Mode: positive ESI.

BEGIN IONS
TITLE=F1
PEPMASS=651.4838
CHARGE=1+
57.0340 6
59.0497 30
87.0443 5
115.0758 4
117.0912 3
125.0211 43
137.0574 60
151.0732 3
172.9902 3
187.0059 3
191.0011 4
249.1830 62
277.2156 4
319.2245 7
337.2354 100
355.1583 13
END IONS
Best ion formula, uncertain: C36H68NaO8+. A better scan would help confirm this. RT = 681 s.
Peak assignments: m/z 337.2354 C18H34NaO4+; m/z 319.2245 C18H32NaO3+; m/z 277.2156 C18H29O2+; m/z 249.1830 C14H26NaO2+; m/z 137.0574 C6H10NaO2+; m/z 125.0211 C4H6NaO3+; m/z 87.0443 C4H7O2+; m/z 59.0497 C3H7O+; m/z 57.0340 C3H5O+

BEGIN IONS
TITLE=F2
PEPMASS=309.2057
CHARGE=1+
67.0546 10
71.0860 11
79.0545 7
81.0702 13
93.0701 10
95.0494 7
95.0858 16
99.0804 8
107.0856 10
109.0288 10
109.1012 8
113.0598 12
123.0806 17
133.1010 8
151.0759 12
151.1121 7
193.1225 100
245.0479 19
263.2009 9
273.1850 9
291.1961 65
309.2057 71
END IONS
Tentatively the lipid FA 18:4;O2 (C18H28O4, [M+H]+). RT = 615 s.
Peak assignments: m/z 309.2057 precursor; m/z 291.1961 C18H27O3+ (loss of H2O); m/z 273.1850 C18H25O2+ (loss of 2 H2O); m/z 263.2009 C17H27O2+ (loss of CH2O2); m/z 193.1225 C12H17O2+; m/z 151.1121 C10H15O+; m/z 151.0759 C9H11O2+; m/z 133.1010 C10H13+; m/z 123.0806 C8H11O+; m/z 113.0598 C6H9O2+; m/z 109.1012 C8H13+; m/z 109.0288 C6H5O2+; m/z 107.0856 C8H11+; m/z 99.0804 C6H11O+; m/z 95.0858 C7H11+; m/z 95.0494 C6H7O+; m/z 93.0701 C7H9+; m/z 81.0702 C6H9+; m/z 79.0545 C6H7+; m/z 71.0860 C5H11+; m/z 67.0546 C5H7+

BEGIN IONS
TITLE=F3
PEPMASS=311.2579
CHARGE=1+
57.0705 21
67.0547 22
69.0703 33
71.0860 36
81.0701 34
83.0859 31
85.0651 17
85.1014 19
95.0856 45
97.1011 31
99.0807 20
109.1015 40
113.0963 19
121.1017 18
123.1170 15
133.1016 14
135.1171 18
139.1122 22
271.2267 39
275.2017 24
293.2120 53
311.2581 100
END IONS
Ion formula C19H35O3+; adduct and structure open. RT = 677 s.
Peak assignments: m/z 311.2581 precursor; m/z 271.2267 C16H31O3+ (loss of C3H4); m/z 139.1122 C9H15O+; m/z 135.1171 C10H15+; m/z 133.1016 C10H13+; m/z 123.1170 C9H15+; m/z 113.0963 C7H13O+; m/z 109.1015 C8H13+; m/z 99.0807 C6H11O+; m/z 97.1011 C7H13+; m/z 95.0856 C7H11+; m/z 85.1014 C6H13+; m/z 85.0651 C5H9O+; m/z 83.0859 C6H11+; m/z 81.0701 C6H9+; m/z 71.0860 C5H11+; m/z 69.0703 C5H9+; m/z 67.0547 C5H7+; m/z 57.0705 C4H9+

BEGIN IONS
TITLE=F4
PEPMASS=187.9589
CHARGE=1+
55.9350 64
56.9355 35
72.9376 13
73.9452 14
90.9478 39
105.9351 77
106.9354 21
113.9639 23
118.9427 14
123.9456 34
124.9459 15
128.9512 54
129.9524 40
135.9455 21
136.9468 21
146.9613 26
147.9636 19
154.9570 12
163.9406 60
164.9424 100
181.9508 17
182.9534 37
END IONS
Reads as inorganic or metal-containing ion. RT = 876 s

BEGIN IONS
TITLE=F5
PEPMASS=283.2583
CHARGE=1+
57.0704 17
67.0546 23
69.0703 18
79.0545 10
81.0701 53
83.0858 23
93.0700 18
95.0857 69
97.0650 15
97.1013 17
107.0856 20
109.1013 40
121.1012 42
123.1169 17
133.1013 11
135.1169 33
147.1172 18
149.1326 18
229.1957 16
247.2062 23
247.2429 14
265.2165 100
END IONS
Small ions: 83.0858 C6H11+, 81.0701 C6H9+, 79.0545 C6H7+, 69.0703 C5H9+, 67.0546 C5H7+, 57.0704 C4H9+. RT = 663 s

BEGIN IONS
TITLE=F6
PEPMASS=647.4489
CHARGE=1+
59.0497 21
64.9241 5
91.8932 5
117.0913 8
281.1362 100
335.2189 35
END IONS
Candidate ion formulas, none certain: C36H64NaO8+, score 0.19. Small ions: 117.0913 C6H13O2+, 59.0497 C3H7O+. RT = 729 s

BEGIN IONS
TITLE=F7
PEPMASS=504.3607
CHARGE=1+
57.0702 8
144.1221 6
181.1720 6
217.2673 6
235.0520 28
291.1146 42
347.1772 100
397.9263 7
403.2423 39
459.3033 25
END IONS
Precursor loses C2H7N to 459.3033. Small ions: 57.0702 C4H9+. RT = 753 s

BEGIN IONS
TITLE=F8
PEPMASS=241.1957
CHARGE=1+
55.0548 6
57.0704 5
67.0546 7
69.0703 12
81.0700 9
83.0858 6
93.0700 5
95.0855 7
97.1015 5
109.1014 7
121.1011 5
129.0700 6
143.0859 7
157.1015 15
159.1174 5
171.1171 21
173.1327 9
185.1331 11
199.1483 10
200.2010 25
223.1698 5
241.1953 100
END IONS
Best ion formula, uncertain: C18H25+. RT = 673 s.
Peak assignments: m/z 241.1953 precursor; m/z 199.1483 C15H19+ (loss of C3H6); m/z 185.1331 C14H17+ (loss of C4H8); m/z 173.1327 C13H17+ (loss of C5H8); m/z 171.1171 C13H15+ (loss of C5H10); m/z 159.1174 C12H15+ (loss of C6H10); m/z 157.1015 C12H13+ (loss of C6H12); m/z 143.0859 C11H11+ (loss of C7H14); m/z 129.0700 C10H9+; m/z 109.1014 C8H13+; m/z 97.1015 C7H13+; m/z 95.0855 C7H11+; m/z 93.0700 C7H9+; m/z 83.0858 C6H11+; m/z 81.0700 C6H9+; m/z 69.0703 C5H9+; m/z 67.0546 C5H7+; m/z 57.0704 C4H9+; m/z 55.0548 C4H7+

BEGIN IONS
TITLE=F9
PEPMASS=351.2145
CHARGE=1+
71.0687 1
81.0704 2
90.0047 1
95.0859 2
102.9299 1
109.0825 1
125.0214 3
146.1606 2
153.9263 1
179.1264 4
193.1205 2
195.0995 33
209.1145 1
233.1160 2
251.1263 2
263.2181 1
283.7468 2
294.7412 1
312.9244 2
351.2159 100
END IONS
Best ion formula, uncertain: C18H32NaO5+. RT = 571 s.
Peak assignments: m/z 351.2159 precursor; m/z 251.1263 C12H20NaO4+; m/z 233.1160 C12H18NaO3+; m/z 209.1145 C10H18NaO3+; m/z 195.0995 C9H16NaO3+; m/z 193.1205 C10H18NaO2+; m/z 125.0214 C4H6NaO3+; m/z 95.0859 C7H11+; m/z 81.0704 C6H9+

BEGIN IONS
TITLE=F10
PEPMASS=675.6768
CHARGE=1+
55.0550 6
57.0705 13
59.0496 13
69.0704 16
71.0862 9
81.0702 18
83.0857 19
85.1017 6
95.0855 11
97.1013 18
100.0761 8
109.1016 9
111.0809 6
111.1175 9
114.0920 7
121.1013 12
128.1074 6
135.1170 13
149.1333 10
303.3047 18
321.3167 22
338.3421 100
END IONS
Best ion formula, uncertain: C44H87N2O2+. RT = 768 s.
Peak assignments: m/z 338.3421 C22H44NO+; m/z 303.3047 C22H39+; m/z 149.1333 C11H17+; m/z 135.1170 C10H15+; m/z 128.1074 C7H14NO+; m/z 114.0920 C6H12NO+; m/z 111.1175 C8H15+; m/z 111.0809 C7H11O+; m/z 109.1016 C8H13+; m/z 100.0761 C5H10NO+; m/z 97.1013 C7H13+; m/z 95.0855 C7H11+; m/z 85.1017 C6H13+; m/z 83.0857 C6H11+; m/z 81.0702 C6H9+; m/z 71.0862 C5H11+; m/z 69.0704 C5H9+; m/z 59.0496 C3H7O+; m/z 57.0705 C4H9+; m/z 55.0550 C4H7+

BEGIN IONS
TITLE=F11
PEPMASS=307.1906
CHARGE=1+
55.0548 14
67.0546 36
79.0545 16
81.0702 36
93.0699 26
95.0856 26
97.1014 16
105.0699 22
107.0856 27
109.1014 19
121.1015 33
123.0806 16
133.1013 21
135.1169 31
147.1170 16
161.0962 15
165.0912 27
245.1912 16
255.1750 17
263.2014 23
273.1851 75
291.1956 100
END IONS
Ion formula C18H27O4+; adduct and structure open. RT = 580 s.
Peak assignments: m/z 263.2014 C17H27O2+ (loss of CO2); m/z 245.1912 C17H25O+ (loss of CH2O3); m/z 165.0912 C10H13O2+; m/z 161.0962 C11H13O+; m/z 147.1170 C11H15+; m/z 135.1169 C10H15+; m/z 133.1013 C10H13+; m/z 123.0806 C8H11O+; m/z 109.1014 C8H13+; m/z 107.0856 C8H11+; m/z 105.0699 C8H9+; m/z 97.1014 C7H13+; m/z 95.0856 C7H11+; m/z 93.0699 C7H9+; m/z 81.0702 C6H9+; m/z 79.0545 C6H7+; m/z 67.0546 C5H7+; m/z 55.0548 C4H7+

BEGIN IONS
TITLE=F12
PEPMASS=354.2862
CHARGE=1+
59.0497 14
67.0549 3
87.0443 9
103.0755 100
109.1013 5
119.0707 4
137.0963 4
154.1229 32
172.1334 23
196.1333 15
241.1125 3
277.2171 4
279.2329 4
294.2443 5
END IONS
Best ion formula, uncertain: C17H40NO6+. A better scan would help confirm this. RT = 621 s.
Peak assignments: m/z 172.1334 C9H18NO2+; m/z 154.1229 C9H16NO+; m/z 137.0963 C9H13O+; m/z 109.1013 C8H13+; m/z 103.0755 C5H11O2+; m/z 87.0443 C4H7O2+; m/z 59.0497 C3H7O+

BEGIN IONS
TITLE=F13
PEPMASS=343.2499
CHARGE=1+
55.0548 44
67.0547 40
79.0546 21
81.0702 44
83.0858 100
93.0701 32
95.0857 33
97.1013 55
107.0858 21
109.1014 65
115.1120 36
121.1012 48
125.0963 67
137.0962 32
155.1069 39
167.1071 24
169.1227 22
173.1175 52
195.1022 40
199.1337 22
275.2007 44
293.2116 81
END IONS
Small ions: 173.1175 C9H17O3+, 169.1227 C10H17O2+, 167.1071 C10H15O2+, 155.1069 C9H15O2+, 137.0962 C9H13O+, 125.0963 C8H13O+, 115.1120 C7H15O+, 109.1014 C8H13+, 107.0858 C8H11+, 97.1013 C7H13+, 95.0857 C7H11+, 93.0701 C7H9+, 83.0858 C6H11+, 81.0702 C6H9+, 79.0546 C6H7+, 67.0547 C5H7+, 55.0548 C4H7+. RT = 654 s

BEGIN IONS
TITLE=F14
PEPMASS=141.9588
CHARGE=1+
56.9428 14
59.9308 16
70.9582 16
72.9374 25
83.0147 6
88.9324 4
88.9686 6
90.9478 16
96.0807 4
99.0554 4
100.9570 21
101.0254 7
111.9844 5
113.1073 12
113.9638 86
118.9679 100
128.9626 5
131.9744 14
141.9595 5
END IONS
Reads as inorganic or metal-containing ion. RT = 901 s

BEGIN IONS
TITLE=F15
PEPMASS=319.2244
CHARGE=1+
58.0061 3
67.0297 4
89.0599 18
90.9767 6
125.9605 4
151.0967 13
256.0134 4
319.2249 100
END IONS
Best ion formula, uncertain: C18H32NaO3+. A better scan would help confirm this. RT = 688 s

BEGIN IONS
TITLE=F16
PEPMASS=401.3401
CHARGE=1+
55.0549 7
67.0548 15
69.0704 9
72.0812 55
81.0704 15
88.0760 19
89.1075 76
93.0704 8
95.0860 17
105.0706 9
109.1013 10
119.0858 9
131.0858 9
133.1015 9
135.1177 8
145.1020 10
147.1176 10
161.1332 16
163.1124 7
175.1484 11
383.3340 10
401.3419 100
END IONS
Small ions: 163.1124 C11H15O+, 161.1332 C12H17+, 133.1015 C10H13+, 131.0858 C10H11+, 119.0858 C9H11+, 109.1013 C8H13+, 95.0860 C7H11+, 93.0704 C7H9+, 89.1075 C4H13N2+, 88.0760 C4H10NO+, 81.0704 C6H9+, 72.0812 C4H10N+, 69.0704 C5H9+, 67.0548 C5H7+. RT = 626 s

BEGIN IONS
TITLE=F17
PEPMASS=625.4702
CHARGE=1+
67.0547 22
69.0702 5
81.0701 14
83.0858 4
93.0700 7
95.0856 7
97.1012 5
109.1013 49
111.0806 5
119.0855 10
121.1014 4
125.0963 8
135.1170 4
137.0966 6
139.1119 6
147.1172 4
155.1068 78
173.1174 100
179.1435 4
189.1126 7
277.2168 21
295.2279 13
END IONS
Small ions: 173.1174 C9H17O3+, 155.1068 C9H15O2+, 139.1119 C9H15O+, 137.0966 C9H13O+, 125.0963 C8H13O+, 119.0855 C9H11+, 109.1013 C8H13+, 95.0856 C7H11+, 93.0700 C7H9+, 81.0701 C6H9+, 69.0702 C5H9+, 67.0547 C5H7+. RT = 634 s

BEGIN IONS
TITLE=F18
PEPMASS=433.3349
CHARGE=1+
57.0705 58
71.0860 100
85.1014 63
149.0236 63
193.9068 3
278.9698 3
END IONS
Candidate ion formulas, none certain: C24H49O4S+, score 0.51. If right, neutral C24H48O4S, [M+H]+. Under C24H49O4S+: peaks explained: 85.1014 C6H13+, 71.0860 C5H11+, 57.0705 C4H9+. RT = 846 s

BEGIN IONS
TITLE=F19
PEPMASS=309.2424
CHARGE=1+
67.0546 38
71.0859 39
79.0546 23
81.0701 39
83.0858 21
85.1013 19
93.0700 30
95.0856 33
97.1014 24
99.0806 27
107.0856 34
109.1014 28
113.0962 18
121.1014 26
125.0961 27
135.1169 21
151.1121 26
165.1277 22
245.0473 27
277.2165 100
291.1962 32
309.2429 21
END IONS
Tentatively the lipid FA 18:3;O methyl ester (C19H32O3, [M+H]+). RT = 571 s.
Peak assignments: m/z 309.2429 precursor; m/z 277.2165 C18H29O2+ (loss of CH4O); m/z 165.1277 C11H17O+; m/z 151.1121 C10H15O+; m/z 135.1169 C10H15+; m/z 125.0961 C8H13O+; m/z 113.0962 C7H13O+; m/z 109.1014 C8H13+; m/z 107.0856 C8H11+; m/z 99.0806 C6H11O+; m/z 97.1014 C7H13+; m/z 95.0856 C7H11+; m/z 93.0700 C7H9+; m/z 85.1013 C6H13+; m/z 83.0858 C6H11+; m/z 81.0701 C6H9+; m/z 79.0546 C6H7+; m/z 71.0859 C5H11+; m/z 67.0546 C5H7+

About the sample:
Mass spectrometer: Q Exactive
Study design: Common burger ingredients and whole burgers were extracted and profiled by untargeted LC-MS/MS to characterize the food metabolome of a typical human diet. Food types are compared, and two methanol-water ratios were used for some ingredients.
Sample: extract: methanol-water 1:1; material: Tomato; method: reverse phase C18, positive ESI, Q Exactive
Title: Burger ingredients common human diet
